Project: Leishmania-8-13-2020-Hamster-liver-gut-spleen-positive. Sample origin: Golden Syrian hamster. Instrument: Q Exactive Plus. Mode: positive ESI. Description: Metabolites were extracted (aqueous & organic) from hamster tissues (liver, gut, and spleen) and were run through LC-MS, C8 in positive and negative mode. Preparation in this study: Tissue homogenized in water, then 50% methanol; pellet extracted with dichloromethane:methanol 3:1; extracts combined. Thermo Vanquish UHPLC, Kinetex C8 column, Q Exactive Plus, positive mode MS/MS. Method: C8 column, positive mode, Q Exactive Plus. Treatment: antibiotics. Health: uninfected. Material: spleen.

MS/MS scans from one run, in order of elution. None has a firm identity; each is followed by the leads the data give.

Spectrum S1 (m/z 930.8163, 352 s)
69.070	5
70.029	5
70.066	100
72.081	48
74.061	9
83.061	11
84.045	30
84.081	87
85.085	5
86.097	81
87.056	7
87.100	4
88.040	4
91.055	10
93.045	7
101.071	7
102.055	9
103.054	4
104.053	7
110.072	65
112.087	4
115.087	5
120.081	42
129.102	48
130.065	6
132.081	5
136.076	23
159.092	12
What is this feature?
By mass alone: 159.092 C10H11N2+, 130.065 C9H8N+, 120.081 C8H10N+, 110.072 C5H8N3+, 102.055 C4H8NO2+, 101.071 C4H9N2O+, 93.045 C5H5N2+, 91.055 C7H7+, 87.056 C3H7N2O+, 86.097 C5H12N+, 84.081 C5H10N+, 84.045 C4H6NO+, 83.061 C4H7N2+, 74.061 C3H8NO+, 72.081 C4H10N+, 70.066 C4H8N+, 70.029 C3H4NO+. No confident formula. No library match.

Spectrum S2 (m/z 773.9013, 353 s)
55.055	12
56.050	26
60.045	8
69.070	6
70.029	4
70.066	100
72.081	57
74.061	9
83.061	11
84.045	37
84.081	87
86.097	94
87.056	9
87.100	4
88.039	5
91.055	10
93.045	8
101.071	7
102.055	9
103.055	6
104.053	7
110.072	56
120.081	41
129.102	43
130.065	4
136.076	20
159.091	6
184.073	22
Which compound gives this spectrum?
By mass alone: 159.091 C10H11N2+, 120.081 C8H10N+, 110.072 C5H8N3+, 103.055 C8H7+, 102.055 C4H8NO2+, 101.071 C4H9N2O+, 93.045 C5H5N2+, 91.055 C7H7+, 88.039 C3H6NO2+, 87.056 C3H7N2O+, 86.097 C5H12N+, 84.081 C5H10N+, 84.045 C4H6NO+, 83.061 C4H7N2+, 74.061 C3H8NO+, 72.081 C4H10N+, 70.066 C4H8N+, 69.070 C5H9+, 60.045 C2H6NO+, 56.050 C3H6N+, 55.055 C4H7+. No confident formula. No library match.

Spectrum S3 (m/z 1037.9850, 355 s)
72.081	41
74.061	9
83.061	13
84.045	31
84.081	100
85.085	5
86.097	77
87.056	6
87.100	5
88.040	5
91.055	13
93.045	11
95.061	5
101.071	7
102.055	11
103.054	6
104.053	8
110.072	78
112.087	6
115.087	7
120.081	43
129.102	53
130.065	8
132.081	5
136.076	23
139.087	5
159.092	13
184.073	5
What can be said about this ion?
By mass alone: 159.092 C10H11N2+, 136.076 C8H10NO+, 130.065 C9H8N+, 120.081 C8H10N+, 115.087 C5H11N2O+, 112.087 C5H10N3+, 110.072 C5H8N3+, 103.054 C8H7+, 102.055 C4H8NO2+, 101.071 C4H9N2O+, 95.061 C5H7N2+, 93.045 C5H5N2+, 91.055 C7H7+, 87.056 C3H7N2O+, 86.097 C5H12N+, 84.081 C5H10N+, 84.045 C4H6NO+, 83.061 C4H7N2+, 74.061 C3H8NO+, 72.081 C4H10N+. No confident formula. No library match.

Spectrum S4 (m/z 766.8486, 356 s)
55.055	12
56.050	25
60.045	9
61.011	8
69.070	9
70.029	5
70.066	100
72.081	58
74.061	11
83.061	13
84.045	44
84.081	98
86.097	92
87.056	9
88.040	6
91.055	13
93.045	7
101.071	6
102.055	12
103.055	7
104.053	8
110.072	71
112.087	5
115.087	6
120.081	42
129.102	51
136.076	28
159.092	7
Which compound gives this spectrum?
By mass alone: 159.092 C10H11N2+, 120.081 C8H10N+, 115.087 C5H11N2O+, 112.087 C5H10N3+, 110.072 C5H8N3+, 103.055 C8H7+, 102.055 C4H8NO2+, 101.071 C4H9N2O+, 93.045 C5H5N2+, 91.055 C7H7+, 88.040 C3H6NO2+, 87.056 C3H7N2O+, 86.097 C5H12N+, 84.081 C5H10N+, 84.045 C4H6NO+, 83.061 C4H7N2+, 74.061 C3H8NO+, 72.081 C4H10N+, 70.066 C4H8N+, 70.029 C3H4NO+, 69.070 C5H9+, 60.045 C2H6NO+, 56.050 C3H6N+, 55.055 C4H7+. No confident formula. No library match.

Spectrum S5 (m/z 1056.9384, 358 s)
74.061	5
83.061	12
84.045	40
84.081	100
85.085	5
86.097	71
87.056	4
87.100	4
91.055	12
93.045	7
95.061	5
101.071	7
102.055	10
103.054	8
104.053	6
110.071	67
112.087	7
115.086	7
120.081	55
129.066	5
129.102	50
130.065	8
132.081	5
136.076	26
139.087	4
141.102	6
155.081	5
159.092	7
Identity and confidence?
By mass alone: 159.092 C10H11N2+, 130.065 C9H8N+, 129.066 C5H9N2O2+, 120.081 C8H10N+, 115.086 C5H11N2O+, 112.087 C5H10N3+, 110.071 C5H8N3+, 103.054 C8H7+, 102.055 C4H8NO2+, 101.071 C4H9N2O+, 93.045 C5H5N2+, 91.055 C7H7+, 86.097 C5H12N+, 84.081 C5H10N+, 84.045 C4H6NO+, 83.061 C4H7N2+, 74.061 C3H8NO+. No confident formula. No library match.

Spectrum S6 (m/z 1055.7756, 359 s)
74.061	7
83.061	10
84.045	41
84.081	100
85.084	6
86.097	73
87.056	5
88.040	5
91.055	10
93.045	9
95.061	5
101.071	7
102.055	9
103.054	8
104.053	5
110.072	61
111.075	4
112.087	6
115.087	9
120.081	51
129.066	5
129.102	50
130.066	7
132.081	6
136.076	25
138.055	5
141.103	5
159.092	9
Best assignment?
By mass alone: 159.092 C10H11N2+, 141.103 C7H13N2O+, 132.081 C9H10N+, 130.066 C9H8N+, 120.081 C8H10N+, 115.087 C5H11N2O+, 112.087 C5H10N3+, 110.072 C5H8N3+, 103.054 C8H7+, 102.055 C4H8NO2+, 101.071 C4H9N2O+, 95.061 C5H7N2+, 93.045 C5H5N2+, 91.055 C7H7+, 88.040 C3H6NO2+, 87.056 C3H7N2O+, 86.097 C5H12N+, 84.081 C5H10N+, 84.045 C4H6NO+, 83.061 C4H7N2+, 74.061 C3H8NO+. No confident formula. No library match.

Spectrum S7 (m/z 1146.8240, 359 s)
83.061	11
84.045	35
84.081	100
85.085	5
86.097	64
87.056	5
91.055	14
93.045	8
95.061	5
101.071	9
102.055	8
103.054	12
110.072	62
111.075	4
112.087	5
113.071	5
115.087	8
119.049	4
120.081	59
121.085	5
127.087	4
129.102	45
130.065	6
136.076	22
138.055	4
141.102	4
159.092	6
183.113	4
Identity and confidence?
By mass alone: 159.092 C10H11N2+, 130.065 C9H8N+, 120.081 C8H10N+, 115.087 C5H11N2O+, 113.071 C5H9N2O+, 110.072 C5H8N3+, 103.054 C8H7+, 102.055 C4H8NO2+, 101.071 C4H9N2O+, 95.061 C5H7N2+, 93.045 C5H5N2+, 91.055 C7H7+, 87.056 C3H7N2O+, 86.097 C5H12N+, 84.081 C5H10N+, 84.045 C4H6NO+, 83.061 C4H7N2+. No confident formula. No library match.

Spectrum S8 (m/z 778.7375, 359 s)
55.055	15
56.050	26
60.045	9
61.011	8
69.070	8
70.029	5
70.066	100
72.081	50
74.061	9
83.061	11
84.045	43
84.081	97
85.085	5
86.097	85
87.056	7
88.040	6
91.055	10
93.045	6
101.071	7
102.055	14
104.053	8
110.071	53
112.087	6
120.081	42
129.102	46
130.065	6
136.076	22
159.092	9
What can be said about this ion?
By mass alone: 159.092 C10H11N2+, 130.065 C9H8N+, 120.081 C8H10N+, 112.087 C5H10N3+, 110.071 C5H8N3+, 102.055 C4H8NO2+, 101.071 C4H9N2O+, 93.045 C5H5N2+, 91.055 C7H7+, 88.040 C3H6NO2+, 87.056 C3H7N2O+, 86.097 C5H12N+, 84.081 C5H10N+, 84.045 C4H6NO+, 83.061 C4H7N2+, 74.061 C3H8NO+, 72.081 C4H10N+, 70.066 C4H8N+, 70.029 C3H4NO+, 69.070 C5H9+, 60.045 C2H6NO+, 56.050 C3H6N+, 55.055 C4H7+. No confident formula. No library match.

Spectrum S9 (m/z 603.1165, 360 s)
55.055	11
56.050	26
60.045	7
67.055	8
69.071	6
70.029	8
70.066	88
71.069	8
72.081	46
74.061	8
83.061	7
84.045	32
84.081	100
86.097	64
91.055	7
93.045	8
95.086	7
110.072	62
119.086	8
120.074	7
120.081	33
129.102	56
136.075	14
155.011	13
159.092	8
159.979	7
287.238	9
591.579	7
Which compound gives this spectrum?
By mass alone: 159.092 C10H11N2+, 120.081 C8H10N+, 119.086 C9H11+, 110.072 C5H8N3+, 95.086 C7H11+, 93.045 C5H5N2+, 91.055 C7H7+, 86.097 C5H12N+, 84.081 C5H10N+, 84.045 C4H6NO+, 83.061 C4H7N2+, 74.061 C3H8NO+, 72.081 C4H10N+, 70.066 C4H8N+, 70.029 C3H4NO+, 69.071 C5H9+, 67.055 C5H7+, 60.045 C2H6NO+, 56.050 C3H6N+, 55.055 C4H7+. No confident formula. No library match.

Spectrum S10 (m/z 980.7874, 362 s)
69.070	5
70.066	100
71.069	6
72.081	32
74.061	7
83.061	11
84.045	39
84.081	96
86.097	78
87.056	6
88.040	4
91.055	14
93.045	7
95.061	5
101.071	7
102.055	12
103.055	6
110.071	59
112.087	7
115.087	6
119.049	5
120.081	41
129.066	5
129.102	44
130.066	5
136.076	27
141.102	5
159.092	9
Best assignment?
By mass alone: 159.092 C10H11N2+, 130.066 C9H8N+, 120.081 C8H10N+, 115.087 C5H11N2O+, 112.087 C5H10N3+, 110.071 C5H8N3+, 103.055 C8H7+, 102.055 C4H8NO2+, 101.071 C4H9N2O+, 93.045 C5H5N2+, 91.055 C7H7+, 87.056 C3H7N2O+, 86.097 C5H12N+, 84.081 C5H10N+, 84.045 C4H6NO+, 83.061 C4H7N2+, 74.061 C3H8NO+, 72.081 C4H10N+, 70.066 C4H8N+, 69.070 C5H9+. No confident formula. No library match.

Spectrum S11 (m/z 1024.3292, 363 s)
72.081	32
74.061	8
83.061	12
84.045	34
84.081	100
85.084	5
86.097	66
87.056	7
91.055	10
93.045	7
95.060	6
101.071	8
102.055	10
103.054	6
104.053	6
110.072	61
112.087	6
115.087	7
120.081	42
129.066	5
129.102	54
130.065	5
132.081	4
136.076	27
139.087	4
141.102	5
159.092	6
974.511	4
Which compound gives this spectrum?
By mass alone: 159.092 C10H11N2+, 130.065 C9H8N+, 129.066 C5H9N2O2+, 120.081 C8H10N+, 115.087 C5H11N2O+, 112.087 C5H10N3+, 110.072 C5H8N3+, 103.054 C8H7+, 102.055 C4H8NO2+, 101.071 C4H9N2O+, 95.060 C5H7N2+, 93.045 C5H5N2+, 91.055 C7H7+, 87.056 C3H7N2O+, 86.097 C5H12N+, 84.081 C5H10N+, 84.045 C4H6NO+, 83.061 C4H7N2+, 74.061 C3H8NO+, 72.081 C4H10N+. No confident formula. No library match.

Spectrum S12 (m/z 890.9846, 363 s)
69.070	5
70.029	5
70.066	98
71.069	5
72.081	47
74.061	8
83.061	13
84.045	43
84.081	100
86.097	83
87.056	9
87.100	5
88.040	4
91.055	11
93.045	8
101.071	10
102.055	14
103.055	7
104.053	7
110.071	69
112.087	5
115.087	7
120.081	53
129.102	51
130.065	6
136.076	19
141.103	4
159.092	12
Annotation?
By mass alone: 159.092 C10H11N2+, 130.065 C9H8N+, 120.081 C8H10N+, 115.087 C5H11N2O+, 110.071 C5H8N3+, 103.055 C8H7+, 102.055 C4H8NO2+, 101.071 C4H9N2O+, 93.045 C5H5N2+, 91.055 C7H7+, 87.056 C3H7N2O+, 86.097 C5H12N+, 84.081 C5H10N+, 84.045 C4H6NO+, 83.061 C4H7N2+, 74.061 C3H8NO+, 72.081 C4H10N+, 70.066 C4H8N+, 70.029 C3H4NO+, 69.070 C5H9+. No confident formula. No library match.

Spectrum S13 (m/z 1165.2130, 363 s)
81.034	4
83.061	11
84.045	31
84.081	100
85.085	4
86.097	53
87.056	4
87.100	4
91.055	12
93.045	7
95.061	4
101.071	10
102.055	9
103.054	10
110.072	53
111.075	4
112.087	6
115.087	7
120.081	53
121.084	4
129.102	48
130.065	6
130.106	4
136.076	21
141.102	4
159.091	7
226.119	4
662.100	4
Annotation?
By mass alone: 159.091 C10H11N2+, 130.065 C9H8N+, 120.081 C8H10N+, 115.087 C5H11N2O+, 112.087 C5H10N3+, 110.072 C5H8N3+, 103.054 C8H7+, 102.055 C4H8NO2+, 101.071 C4H9N2O+, 93.045 C5H5N2+, 91.055 C7H7+, 86.097 C5H12N+, 84.081 C5H10N+, 84.045 C4H6NO+, 83.061 C4H7N2+. No confident formula. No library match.

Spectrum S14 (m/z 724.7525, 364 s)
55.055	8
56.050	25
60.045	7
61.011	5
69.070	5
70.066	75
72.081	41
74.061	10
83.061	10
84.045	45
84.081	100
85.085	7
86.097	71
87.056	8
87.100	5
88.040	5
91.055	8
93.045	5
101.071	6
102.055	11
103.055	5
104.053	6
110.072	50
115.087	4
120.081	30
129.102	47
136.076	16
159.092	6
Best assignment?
Tentative formulas, best first: C47H98NO3+ 0.72. Assuming C47H98NO3+: fragment formulas: 91.055 C7H7+, 69.070 C5H9+, 55.055 C4H7+. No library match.

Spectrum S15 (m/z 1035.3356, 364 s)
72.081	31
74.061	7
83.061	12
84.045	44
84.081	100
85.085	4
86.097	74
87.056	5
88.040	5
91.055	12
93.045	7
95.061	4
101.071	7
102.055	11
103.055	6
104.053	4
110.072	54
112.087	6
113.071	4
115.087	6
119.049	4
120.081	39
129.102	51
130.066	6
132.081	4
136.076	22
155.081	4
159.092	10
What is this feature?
By mass alone: 159.092 C10H11N2+, 130.066 C9H8N+, 120.081 C8H10N+, 115.087 C5H11N2O+, 112.087 C5H10N3+, 110.072 C5H8N3+, 103.055 C8H7+, 102.055 C4H8NO2+, 101.071 C4H9N2O+, 93.045 C5H5N2+, 91.055 C7H7+, 86.097 C5H12N+, 84.081 C5H10N+, 84.045 C4H6NO+, 83.061 C4H7N2+, 74.061 C3H8NO+, 72.081 C4H10N+. No confident formula. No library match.

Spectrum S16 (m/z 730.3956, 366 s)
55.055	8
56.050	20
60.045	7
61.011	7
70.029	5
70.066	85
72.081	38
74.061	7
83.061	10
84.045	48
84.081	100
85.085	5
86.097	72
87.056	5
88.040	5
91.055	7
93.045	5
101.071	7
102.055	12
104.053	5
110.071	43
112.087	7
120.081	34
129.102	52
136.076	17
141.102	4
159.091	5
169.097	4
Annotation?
By mass alone: 120.081 C8H10N+, 112.087 C5H10N3+, 110.071 C5H8N3+, 102.055 C4H8NO2+, 101.071 C4H9N2O+, 91.055 C7H7+, 88.040 C3H6NO2+, 86.097 C5H12N+, 84.081 C5H10N+, 84.045 C4H6NO+, 83.061 C4H7N2+, 74.061 C3H8NO+, 72.081 C4H10N+, 70.066 C4H8N+, 60.045 C2H6NO+, 56.050 C3H6N+, 55.055 C4H7+. No confident formula. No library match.

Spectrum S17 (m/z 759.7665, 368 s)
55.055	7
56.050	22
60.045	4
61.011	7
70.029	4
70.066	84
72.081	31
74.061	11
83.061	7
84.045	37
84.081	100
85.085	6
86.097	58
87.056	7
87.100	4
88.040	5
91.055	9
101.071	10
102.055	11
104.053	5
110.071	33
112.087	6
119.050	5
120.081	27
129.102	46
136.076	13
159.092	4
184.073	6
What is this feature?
By mass alone: 136.076 C8H10NO+, 120.081 C8H10N+, 112.087 C5H10N3+, 110.071 C5H8N3+, 102.055 C4H8NO2+, 101.071 C4H9N2O+, 91.055 C7H7+, 88.040 C3H6NO2+, 87.056 C3H7N2O+, 86.097 C5H12N+, 84.081 C5H10N+, 84.045 C4H6NO+, 83.061 C4H7N2+, 74.061 C3H8NO+, 72.081 C4H10N+, 70.066 C4H8N+, 56.050 C3H6N+, 55.055 C4H7+. Tentative formulas, best first: C50H99N2O2+ 0.29. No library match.

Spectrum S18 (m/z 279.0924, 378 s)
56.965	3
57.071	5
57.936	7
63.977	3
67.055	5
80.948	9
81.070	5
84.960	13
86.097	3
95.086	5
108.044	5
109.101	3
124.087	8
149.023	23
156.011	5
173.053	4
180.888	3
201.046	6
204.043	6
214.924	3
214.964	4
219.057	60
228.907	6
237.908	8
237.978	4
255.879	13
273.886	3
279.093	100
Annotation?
Ion formula probably C18H16OP+. Much of the strong signal is not assigned to this ion.

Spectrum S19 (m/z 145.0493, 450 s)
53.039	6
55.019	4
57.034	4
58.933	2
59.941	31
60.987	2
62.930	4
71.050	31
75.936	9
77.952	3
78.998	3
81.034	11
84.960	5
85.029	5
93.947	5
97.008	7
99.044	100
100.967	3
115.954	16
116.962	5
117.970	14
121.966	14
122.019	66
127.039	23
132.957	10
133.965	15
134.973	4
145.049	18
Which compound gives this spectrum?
Ion formula C6H9O4+; adduct and structure open.
